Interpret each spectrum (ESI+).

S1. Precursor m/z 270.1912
mz:77.060 | ab:43 | ion:C3H9O2+; mz:87.044 | ab:326 | ion:C4H7O2+; mz:89.060 | ab:354 | ion:C4H9O2+; mz:103.075 | ab:70 | ion:C5H11O2+; mz:126.091 | ab:49; mz:133.086 | ab:84 | ion:C6H13O3+; mz:151.097 | ab:999 | ion:C6H15O4+; mz:163.097 | ab:641
ID: Ion formula probably C11H28NO6+. Eluted at 125 s.

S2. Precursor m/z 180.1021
mz:85.029 | ab:11 | ion:C4H5O2+ loss of C6H9N; mz:87.044 | ab:5 | ion:C4H7O2+ loss of C6H7N; mz:89.060 | ab:8; mz:106.065 | ab:6 | ion:C7H8N+ loss of C3H6O2; mz:108.080 | ab:5 | ion:C7H10N+ loss of C3H4O2; mz:120.080 | ab:12 | ion:C8H10N+ loss of C2H4O2; mz:121.089 | ab:67 | ion:C8H11N+•; mz:127.038 | ab:6; mz:134.059 | ab:5 | ion:C8H8NO+ loss of C2H6O; mz:134.096 | ab:11 | ion:C9H12N+ loss of CH2O2; mz:135.044 | ab:8 | ion:C8H7O2+ loss of C2H7N; mz:137.091 | ab:12; mz:138.091 | ab:5 | ion:C8H12NO+ loss of C2H2O; mz:152.069 | ab:13; mz:162.054 | ab:6; mz:162.089 | ab:24; mz:162.099 | ab:38; mz:163.061 | ab:9; mz:180.101 | ab:999 | ion:C10H14NO2+ (precursor)
ID: Likely formula C10H13NO2 ([M+H]+, ion C10H14NO2+). Likely class: Pyridines and derivatives. Eluted at 59 s.

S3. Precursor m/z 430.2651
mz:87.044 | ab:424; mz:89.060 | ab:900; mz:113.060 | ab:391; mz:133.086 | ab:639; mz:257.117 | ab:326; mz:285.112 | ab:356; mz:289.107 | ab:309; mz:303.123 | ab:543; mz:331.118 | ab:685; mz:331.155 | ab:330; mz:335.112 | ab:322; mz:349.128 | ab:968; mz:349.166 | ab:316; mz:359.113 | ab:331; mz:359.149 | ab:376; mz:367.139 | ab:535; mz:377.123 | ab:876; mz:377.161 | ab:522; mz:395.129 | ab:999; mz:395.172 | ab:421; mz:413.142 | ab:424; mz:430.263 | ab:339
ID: Likely formula C18H36O10 ([M+NH4]+, ion C18H40NO10+). Much of the strong signal is not assigned to this ion. Eluted at 260 s.

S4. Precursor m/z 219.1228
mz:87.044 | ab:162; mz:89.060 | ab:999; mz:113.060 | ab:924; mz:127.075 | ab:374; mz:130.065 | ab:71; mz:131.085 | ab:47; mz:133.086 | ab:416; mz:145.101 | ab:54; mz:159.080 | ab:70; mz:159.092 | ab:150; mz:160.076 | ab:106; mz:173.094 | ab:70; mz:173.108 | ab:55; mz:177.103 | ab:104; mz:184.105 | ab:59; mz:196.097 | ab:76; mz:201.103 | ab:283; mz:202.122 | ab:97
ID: By mass alone: 173.108 C11H13N2+, 159.092 C10H11N2+, 133.086 C6H13O3+, 130.065 C9H8N+, 127.075 C7H11O2+, 113.060 C6H9O2+, 89.060 C4H9O2+, 87.044 C4H7O2+. Possible markers: 159.092 (tryptophan immonium), 133.086 (polyethylene glycol unit), 89.060 (polyethylene glycol unit). Formula candidates: C10H19O5+, score 0.49. Eluted at 183 s.

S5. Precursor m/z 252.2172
mz:98.096 | ab:88; mz:99.080 | ab:99 | ion:C6H11O+; mz:107.086 | ab:118 | ion:C8H11+; mz:117.055 | ab:152 | ion:C5H9O3+; mz:117.091 | ab:999 | ion:C6H13O2+; mz:118.094 | ab:863; mz:119.086 | ab:95 | ion:C9H11+; mz:131.107 | ab:925 | ion:C7H15O2+; mz:133.101 | ab:131 | ion:C10H13+; mz:149.096 | ab:111; mz:163.112 | ab:106; mz:176.136 | ab:180; mz:192.101 | ab:105; mz:206.117 | ab:142; mz:206.191 | ab:107; mz:207.159 | ab:674 | ion:C10H23O4+ loss of C2H7N; mz:220.097 | ab:113; mz:220.170 | ab:99; mz:234.075 | ab:114; mz:234.112 | ab:312; mz:234.149 | ab:154; mz:234.185 | ab:214
ID: Likely formula C12H26O4 ([M+NH4]+, ion C12H30NO4+). Eluted at 273 s.

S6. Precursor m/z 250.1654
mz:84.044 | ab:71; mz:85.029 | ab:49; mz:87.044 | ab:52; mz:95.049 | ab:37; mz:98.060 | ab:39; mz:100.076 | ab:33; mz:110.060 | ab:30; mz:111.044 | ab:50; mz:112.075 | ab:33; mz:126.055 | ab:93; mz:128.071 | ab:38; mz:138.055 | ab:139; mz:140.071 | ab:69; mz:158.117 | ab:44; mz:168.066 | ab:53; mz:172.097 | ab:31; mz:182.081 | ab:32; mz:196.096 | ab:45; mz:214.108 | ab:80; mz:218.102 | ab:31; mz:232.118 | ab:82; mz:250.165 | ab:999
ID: By mass alone: 158.117 C8H16NO2+, 100.076 C5H10NO+, 87.044 C4H7O2+. Eluted at 52 s.

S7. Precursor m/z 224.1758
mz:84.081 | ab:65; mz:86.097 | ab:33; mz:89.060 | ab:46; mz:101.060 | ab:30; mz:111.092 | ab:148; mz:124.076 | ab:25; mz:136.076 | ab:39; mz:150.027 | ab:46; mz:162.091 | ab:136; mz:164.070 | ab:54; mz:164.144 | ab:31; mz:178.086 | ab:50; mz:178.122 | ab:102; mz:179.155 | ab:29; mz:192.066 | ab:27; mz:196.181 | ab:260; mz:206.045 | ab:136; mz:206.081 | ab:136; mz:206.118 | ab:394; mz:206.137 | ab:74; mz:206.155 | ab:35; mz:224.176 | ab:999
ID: Precursor loses CO to 196.181. By mass alone: 164.144 C11H18N+, 136.076 C8H10NO+, 124.076 C7H10NO+, 111.092 C6H11N2+, 86.097 C5H12N+, 84.081 C5H10N+. Possible markers: 84.081 (lysine or pipecolate immonium). Eluted at 189 s.

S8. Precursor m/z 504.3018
mz:89.060 | ab:180 | ion:C4H9O2+; mz:99.044 | ab:999 | ion:C5H7O2+; mz:109.065 | ab:43 | ion:C7H9O+; mz:117.055 | ab:157 | ion:C5H9O3+; mz:133.086 | ab:102 | ion:C6H13O3+; mz:161.081 | ab:80 | ion:C7H13O4+; mz:405.155 | ab:41; mz:451.160 | ab:40
ID: Likely formula C21H42O12 ([M+NH4]+, ion C21H46NO12+). Likely class: Carboxylic acids and derivatives. Eluted at 265 s.
Candidates for C21H42O12 [M+NH4]+, with the chance of each: O=C(O)CCOCCOCCOCCOCCOCCOCCOCCOCCOCCO 26% | O=C(CCOCCOCCOCCOCCOCCOCCOCCOCCO)OCCO (in silico) 7% | none of these 67%

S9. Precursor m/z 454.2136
mz:75.044 | ab:999 | ion:C3H7O2+; mz:93.055 | ab:229 | ion:C3H9O3+; mz:137.081 | ab:682 | ion:C5H13O4+; mz:149.081 | ab:69 | ion:C6H13O4+; mz:167.092 | ab:88 | ion:C6H15O5+; mz:197.102 | ab:54 | ion:C7H17O6+; mz:220.170 | ab:43 | ion:C14H22NO+
ID: Ion formula probably C15H36NO14+. Eluted at 263 s.

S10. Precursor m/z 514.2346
mz:75.044 | ab:999 | ion:C3H7O2+; mz:93.055 | ab:214 | ion:C3H9O3+; mz:105.055 | ab:44 | ion:C4H9O3+; mz:116.071 | ab:42; mz:137.081 | ab:523 | ion:C5H13O4+; mz:149.081 | ab:75 | ion:C6H13O4+; mz:167.092 | ab:105 | ion:C6H15O5+; mz:197.101 | ab:46; mz:387.185 | ab:42; mz:415.178 | ab:44; mz:443.169 | ab:66; mz:451.157 | ab:43; mz:461.143 | ab:64; mz:479.146 | ab:45; mz:479.198 | ab:56 | ion:C17H35O15+ loss of H2O + NH3
ID: Ion formula probably C17H40NO16+. Eluted at 290 s.

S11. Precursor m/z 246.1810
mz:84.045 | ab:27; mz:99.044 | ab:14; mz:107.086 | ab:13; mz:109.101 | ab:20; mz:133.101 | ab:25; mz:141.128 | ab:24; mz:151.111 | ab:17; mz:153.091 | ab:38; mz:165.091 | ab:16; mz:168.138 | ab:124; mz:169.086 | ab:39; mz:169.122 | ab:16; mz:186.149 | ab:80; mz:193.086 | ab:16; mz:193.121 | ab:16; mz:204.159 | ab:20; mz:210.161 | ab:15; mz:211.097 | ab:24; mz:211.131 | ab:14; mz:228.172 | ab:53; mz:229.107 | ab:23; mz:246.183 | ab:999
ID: Precursor loses 2 H2O to 210.161. Formula candidates: C11H24N3O3+, score 0.80. The first would be C11H23N3O3 as [M+H]+. Under C11H24N3O3+: fragments: 228.172 C11H22N3O2+, 210.161 C11H20N3O+, 204.159 C10H22NO3+, 186.149 C10H20NO2+, 169.122 C10H17O2+, 168.138 C10H18NO+, 153.091 C9H13O2+, 151.111 C10H15O+, 141.128 C9H17O+, 133.101 C10H13+, 109.101 C8H13+, 107.086 C8H11+, 99.044 C5H7O2+, 84.045 C4H6NO+. Eluted at 241 s.

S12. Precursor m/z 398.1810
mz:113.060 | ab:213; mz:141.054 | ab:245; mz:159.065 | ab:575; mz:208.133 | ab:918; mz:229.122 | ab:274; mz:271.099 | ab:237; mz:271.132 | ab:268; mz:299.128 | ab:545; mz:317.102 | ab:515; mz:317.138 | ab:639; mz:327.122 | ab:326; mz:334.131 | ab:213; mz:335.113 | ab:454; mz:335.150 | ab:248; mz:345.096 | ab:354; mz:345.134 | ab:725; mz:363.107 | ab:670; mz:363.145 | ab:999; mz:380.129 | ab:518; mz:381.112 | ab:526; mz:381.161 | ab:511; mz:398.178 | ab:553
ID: By mass alone: 159.065 C7H11O4+, 141.054 C7H9O3+, 113.060 C6H9O2+. Eluted at 232 s.

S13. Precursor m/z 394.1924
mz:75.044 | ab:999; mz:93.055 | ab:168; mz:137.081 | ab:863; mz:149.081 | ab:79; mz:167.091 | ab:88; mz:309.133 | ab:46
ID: By mass alone: 167.091 C6H15O5+, 149.081 C6H13O4+, 137.081 C5H13O4+, 93.055 C3H9O3+, 75.044 C3H7O2+. Eluted at 231 s.

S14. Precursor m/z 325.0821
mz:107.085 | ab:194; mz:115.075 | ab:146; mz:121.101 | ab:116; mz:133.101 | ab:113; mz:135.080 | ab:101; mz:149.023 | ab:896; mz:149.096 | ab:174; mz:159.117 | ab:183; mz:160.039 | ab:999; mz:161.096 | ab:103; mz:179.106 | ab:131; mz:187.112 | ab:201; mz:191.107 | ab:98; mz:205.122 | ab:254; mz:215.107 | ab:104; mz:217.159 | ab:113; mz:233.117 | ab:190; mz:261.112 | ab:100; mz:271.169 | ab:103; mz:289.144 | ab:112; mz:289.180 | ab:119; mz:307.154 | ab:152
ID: Ion formula probably C17H13N2O5+. Eluted at 329 s.

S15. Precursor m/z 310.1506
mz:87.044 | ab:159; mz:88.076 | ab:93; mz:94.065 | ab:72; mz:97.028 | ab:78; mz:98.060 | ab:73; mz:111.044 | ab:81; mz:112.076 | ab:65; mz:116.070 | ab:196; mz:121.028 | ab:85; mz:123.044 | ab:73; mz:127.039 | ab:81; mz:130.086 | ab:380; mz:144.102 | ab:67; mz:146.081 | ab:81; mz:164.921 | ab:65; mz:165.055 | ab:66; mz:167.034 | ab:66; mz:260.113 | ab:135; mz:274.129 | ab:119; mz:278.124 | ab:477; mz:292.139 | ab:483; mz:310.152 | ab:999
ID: Precursor loses H2O to 292.139, CH4O to 278.124, 2 H2O to 274.129, C6H12O6 to 130.086. Formula candidates: C12H24NO8+, score 0.85. Under C12H24NO8+: fragment formulas: 292.139 C12H22NO7+, 278.124 C11H20NO7+, 274.129 C12H20NO6+, 260.113 C11H18NO6+, 167.034 C8H7O4+, 165.055 C9H9O3+, 146.081 C6H12NO3+, 144.102 C7H14NO2+, 130.086 C6H12NO2+, 127.039 C6H7O3+, 123.044 C7H7O2+, 121.028 C7H5O2+, 116.070 C5H10NO2+, 112.076 C6H10NO+, 111.044 C6H7O2+, 98.060 C5H8NO+, 97.028 C5H5O2+, 94.065 C6H8N+, 88.076 C4H10NO+, 87.044 C4H7O2+. Eluted at 42 s.

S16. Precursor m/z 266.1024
mz:136.111 | ab:54 | ion:C9H14N+; mz:138.128 | ab:443; mz:160.075 | ab:70 | ion:C10H10NO+; mz:164.143 | ab:58; mz:174.091 | ab:101 | ion:C11H12NO+ loss of C2H4O4; mz:176.106 | ab:53 | ion:C11H14NO+ loss of C2H2O4; mz:182.116 | ab:40; mz:188.070 | ab:123 | ion:C11H10NO2+ loss of C2H6O3; mz:189.077 | ab:55; mz:202.086 | ab:151 | ion:C12H12NO2+ loss of CH2O2 + H2O; mz:204.101 | ab:73; mz:206.117 | ab:57; mz:208.133 | ab:50; mz:220.097 | ab:221 | ion:C12H14NO3+ loss of CH2O2; mz:220.132 | ab:48; mz:230.080 | ab:64; mz:248.091 | ab:999 | ion:C13H14NO4+ loss of H2O; mz:248.129 | ab:92; mz:248.163 | ab:70; mz:249.123 | ab:43; mz:266.100 | ab:742 | ion:C13H16NO5+ (precursor)
ID: Likely formula C13H15NO5 ([M+H]+, ion C13H16NO5+). Eluted at 103 s.

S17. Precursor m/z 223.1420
mz:89.060 | ab:653; mz:93.070 | ab:43 | ion:C7H9+; mz:96.044 | ab:45 | ion:C5H6NO+; mz:105.070 | ab:38 | ion:C8H9+; mz:107.085 | ab:52 | ion:C8H11+; mz:117.091 | ab:560 | ion:C6H13O2+; mz:121.065 | ab:44 | ion:C8H9O+; mz:123.080 | ab:43 | ion:C8H11O+; mz:131.086 | ab:54 | ion:C10H11+ loss of H9N2NaO2; mz:133.086 | ab:209; mz:135.081 | ab:74 | ion:C9H11O+ loss of CH9N2NaO; mz:149.023 | ab:432; mz:149.096 | ab:52 | ion:C10H13O+ loss of H7N2NaO; mz:159.080 | ab:48; mz:163.075 | ab:71; mz:163.112 | ab:63; mz:177.055 | ab:148; mz:177.090 | ab:74; mz:205.047 | ab:111; mz:205.084 | ab:38; mz:206.118 | ab:55; mz:223.142 | ab:999 | ion:C10H20N2NaO2+ (precursor)
ID: Ion formula probably C10H20N2NaO2+. Another ion of the same compound would help confirm this. Eluted at 215 s.

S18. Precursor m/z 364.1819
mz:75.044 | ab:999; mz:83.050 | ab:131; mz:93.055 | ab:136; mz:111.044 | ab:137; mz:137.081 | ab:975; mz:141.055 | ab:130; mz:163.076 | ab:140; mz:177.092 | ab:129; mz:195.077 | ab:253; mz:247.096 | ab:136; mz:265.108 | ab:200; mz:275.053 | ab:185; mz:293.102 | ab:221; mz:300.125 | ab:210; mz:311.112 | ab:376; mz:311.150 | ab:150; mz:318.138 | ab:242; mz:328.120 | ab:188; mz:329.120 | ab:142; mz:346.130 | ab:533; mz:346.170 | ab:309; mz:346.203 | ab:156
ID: By mass alone: 141.055 C7H9O3+, 137.081 C5H13O4+, 111.044 C6H7O2+, 93.055 C3H9O3+, 83.050 C5H7O+, 75.044 C3H7O2+. Eluted at 217 s.

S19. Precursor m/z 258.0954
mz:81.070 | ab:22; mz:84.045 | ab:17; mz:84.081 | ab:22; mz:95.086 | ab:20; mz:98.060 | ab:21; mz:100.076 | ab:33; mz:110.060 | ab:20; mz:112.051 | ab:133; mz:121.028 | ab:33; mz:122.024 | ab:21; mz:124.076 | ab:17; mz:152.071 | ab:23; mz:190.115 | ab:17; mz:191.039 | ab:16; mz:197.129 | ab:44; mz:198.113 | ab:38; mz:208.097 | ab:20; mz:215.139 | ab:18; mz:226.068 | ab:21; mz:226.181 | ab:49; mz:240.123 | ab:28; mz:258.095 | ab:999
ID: Ion formula C9H17NNaO6+; adduct and structure open. Another ion of the same compound would help confirm this. Eluted at 55 s.

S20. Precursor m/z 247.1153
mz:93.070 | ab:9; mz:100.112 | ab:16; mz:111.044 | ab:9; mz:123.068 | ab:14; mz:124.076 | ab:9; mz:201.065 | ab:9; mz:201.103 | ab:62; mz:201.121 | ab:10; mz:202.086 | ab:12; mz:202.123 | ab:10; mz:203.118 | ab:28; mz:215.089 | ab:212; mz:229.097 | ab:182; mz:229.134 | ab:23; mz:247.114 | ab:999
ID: Precursor loses CH4O to 215.089. By mass alone: 100.112 C6H14N+. Eluted at 130 s.

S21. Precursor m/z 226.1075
mz:81.070 | ab:60 | ion:C6H9+; mz:95.049 | ab:65 | ion:C6H7O+; mz:124.075 | ab:74 | ion:C7H10NO+; mz:125.059 | ab:50 | ion:C7H9O2+; mz:137.060 | ab:551 | ion:C8H9O2+ loss of C3H7NO2; mz:138.091 | ab:62 | ion:C8H12NO+ loss of C3H4O3; mz:140.107 | ab:109 | ion:C8H14NO+ loss of C3H2O3; mz:149.096 | ab:59 | ion:C10H13O+ loss of CH3NO3; mz:162.091 | ab:75 | ion:C10H12NO+ loss of CH2O2 + H2O; mz:166.086 | ab:95 | ion:C9H12NO2+ loss of C2H4O2; mz:166.122 | ab:66; mz:180.102 | ab:194 | ion:C10H14NO2+ loss of CH2O2; mz:182.079 | ab:55; mz:190.085 | ab:76 | ion:C11H12NO2+ loss of 2 H2O; mz:191.105 | ab:63; mz:196.088 | ab:49; mz:208.059 | ab:67; mz:208.097 | ab:912 | ion:C11H14NO3+ loss of H2O; mz:208.131 | ab:84; mz:208.169 | ab:107; mz:209.080 | ab:93 | ion:C11H13O4+ loss of NH3; mz:226.107 | ab:999 | ion:C11H16NO4+ (precursor)
ID: Likely formula C11H15NO4 ([M+H]+, ion C11H16NO4+). Eluted at 193 s.

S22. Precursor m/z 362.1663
mz:75.044 | ab:999 | ion:C3H7O2+; mz:93.055 | ab:246 | ion:C3H9O3+; mz:105.055 | ab:66 | ion:C4H9O3+; mz:263.128 | ab:52; mz:291.122 | ab:50; mz:309.134 | ab:72; mz:327.144 | ab:76; mz:344.149 | ab:44; mz:362.161 | ab:86
ID: Likely formula C12H24O11 ([M+NH4]+, ion C12H28NO11+). Eluted at 293 s.

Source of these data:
Source given for the study: environmental samples
Mass spectrometer: Q Exactive
Preparation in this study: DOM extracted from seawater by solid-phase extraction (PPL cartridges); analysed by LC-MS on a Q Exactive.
Method: Q Exactive LC-MS
Setting: coral reef
Material: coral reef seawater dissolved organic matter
Extract: solid-phase extraction (PPL)
Project: DOM - Curacao Coral Reef
